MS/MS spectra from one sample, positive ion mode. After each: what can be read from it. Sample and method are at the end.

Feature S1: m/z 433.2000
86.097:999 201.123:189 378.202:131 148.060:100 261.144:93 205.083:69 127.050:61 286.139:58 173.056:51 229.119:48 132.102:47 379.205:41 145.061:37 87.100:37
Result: By mass alone: 127.050 C5H7N2O2+, 86.097 C5H12N+. Observed at 0.9 min.

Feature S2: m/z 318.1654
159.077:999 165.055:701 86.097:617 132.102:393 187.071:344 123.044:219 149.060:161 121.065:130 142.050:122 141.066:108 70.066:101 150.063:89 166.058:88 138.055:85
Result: C13H24N3O6+; most likely C13H23N3O6 as [M+H]+. No structure assigned. Observed at 1.1 min.
Candidates for C13H23N3O6 [M+H]+, with the chance of each: Asp-Ala-Ile, CCC(C)C(NC(=O)C(C)NC(=O)C(N)CC(=O)O)C(=O)O: 15% | Gly-Glu-Ile, CCC(C)C(NC(=O)C(CCC(=O)O)NC(=O)CN)C(=O)O: 10% | Gly-Glu-Leu, CC(C)CC(NC(=O)C(CCC(=O)O)NC(=O)CN)C(=O)O: 9% | Ala-Asp-Leu, CC(C)CC(NC(=O)C(CC(=O)O)NC(=O)C(C)N)C(=O)O: 6% | Ala-Asp-Ile, CCC(C)C(NC(=O)C(CC(=O)O)NC(=O)C(C)N)C(=O)O: 5% | none of these: 55%

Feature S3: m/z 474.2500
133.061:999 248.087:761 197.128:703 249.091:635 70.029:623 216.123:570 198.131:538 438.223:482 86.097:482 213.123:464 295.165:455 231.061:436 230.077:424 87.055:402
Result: By mass alone: 87.055 C3H7N2O+, 86.097 C5H12N+, 70.029 C3H4NO+. Observed at 1.1 min.

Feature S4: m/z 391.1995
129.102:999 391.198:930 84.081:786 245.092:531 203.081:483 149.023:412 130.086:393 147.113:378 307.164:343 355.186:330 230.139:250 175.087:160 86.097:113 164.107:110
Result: By mass alone: 147.113 C6H15N2O2+, 86.097 C5H12N+, 84.081 C5H10N+. Observed at 0.8 min.

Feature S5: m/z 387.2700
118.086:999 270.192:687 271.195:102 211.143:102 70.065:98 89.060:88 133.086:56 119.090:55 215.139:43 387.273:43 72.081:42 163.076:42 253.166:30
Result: Ion formula probably C17H35N6O4+. Observed at 0.8 min.

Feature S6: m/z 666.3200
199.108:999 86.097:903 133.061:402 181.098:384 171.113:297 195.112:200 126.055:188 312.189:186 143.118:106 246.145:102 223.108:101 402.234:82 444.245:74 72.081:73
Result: By mass alone: 86.097 C5H12N+, 72.081 C4H10N+. Observed at 0.9 min.

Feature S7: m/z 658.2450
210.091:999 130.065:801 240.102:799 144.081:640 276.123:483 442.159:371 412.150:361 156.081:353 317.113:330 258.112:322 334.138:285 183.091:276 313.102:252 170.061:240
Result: Mass differences fit C12H20O10 to 334.138. By mass alone: 156.081 C11H10N+, 144.081 C10H10N+, 130.065 C9H8N+. Observed at 1.0 min.

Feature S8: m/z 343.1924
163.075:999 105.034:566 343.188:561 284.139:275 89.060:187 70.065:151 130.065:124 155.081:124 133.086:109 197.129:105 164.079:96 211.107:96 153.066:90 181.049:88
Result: By mass alone: 130.065 C9H8N+, 89.060 C4H9O2+, 70.065 C4H8N+. Observed at 1.1 min.

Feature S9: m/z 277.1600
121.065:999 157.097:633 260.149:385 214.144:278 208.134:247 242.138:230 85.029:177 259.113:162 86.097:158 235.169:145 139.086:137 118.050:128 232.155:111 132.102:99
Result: By mass alone: 86.097 C5H12N+, 85.029 C4H5O2+. Observed at 0.9 min.

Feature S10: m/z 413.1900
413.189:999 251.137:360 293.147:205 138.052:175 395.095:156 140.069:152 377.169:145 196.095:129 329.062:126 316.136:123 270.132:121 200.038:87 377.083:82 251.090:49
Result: C17H30N2NaO8+; most likely C17H30N2O8 as [M+Na]+. No structure assigned. Class: Carboxylic acids and derivatives. Another ion of the same compound would help confirm this. Observed at 1.0 min.

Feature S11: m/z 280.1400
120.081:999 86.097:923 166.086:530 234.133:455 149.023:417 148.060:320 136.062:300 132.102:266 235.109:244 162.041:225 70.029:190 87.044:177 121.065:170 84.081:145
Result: Candidate ion formulas, none certain: C11H22NO7+ (80% of fragment height). If right, neutral C11H21NO7, [M+H]+. By mass alone: 87.044 C4H7O2+, 86.097 C5H12N+, 84.081 C5H10N+, 70.029 C3H4NO+. Observed at 1.1 min.

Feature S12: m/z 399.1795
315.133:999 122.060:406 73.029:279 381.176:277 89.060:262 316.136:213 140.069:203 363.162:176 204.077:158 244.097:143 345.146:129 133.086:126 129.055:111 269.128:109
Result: By mass alone: 129.055 C6H9O3+, 89.060 C4H9O2+, 73.029 C3H5O2+. Observed at 1.1 min.

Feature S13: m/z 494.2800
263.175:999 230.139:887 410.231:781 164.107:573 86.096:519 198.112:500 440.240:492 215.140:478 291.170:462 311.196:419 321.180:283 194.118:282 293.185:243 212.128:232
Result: By mass alone: 86.096 C5H12N+. Observed at 0.8 min.

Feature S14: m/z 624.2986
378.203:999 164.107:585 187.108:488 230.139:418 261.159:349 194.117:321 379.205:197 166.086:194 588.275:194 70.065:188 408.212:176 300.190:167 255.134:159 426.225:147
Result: Candidate ion formulas, none certain: C26H46N3O14+ (95% of fragment height). By mass alone: 70.065 C4H8N+. Observed at 0.8 min.

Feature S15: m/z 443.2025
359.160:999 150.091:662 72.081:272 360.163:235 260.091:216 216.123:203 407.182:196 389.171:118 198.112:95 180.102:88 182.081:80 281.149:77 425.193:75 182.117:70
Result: C20H31N2O9+; most likely C20H30N2O9 as [M+H]+. No structure assigned. Class: Carboxylic acids and derivatives. Observed at 0.8 min.
Candidates for C20H30N2O9 [M+H]+, with the chance of each: CC(C)C(NCC1(O)OCC(O)C(O)C1O)C(=O)NC(Cc1ccc(O)cc1)C(=O)O: 10% | CC(C)C(NCC(=O)C(O)C(O)C(O)CO)C(=O)NC(Cc1ccc(O)cc1)C(=O)O (in silico): 6% | none of these: 84%

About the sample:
Organism: Homo sapiens
MS platform: Q Exactive
Time: day 9
Extract: ethanol-water (9:1)
Method: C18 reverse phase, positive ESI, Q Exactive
Material: feces
MassIVE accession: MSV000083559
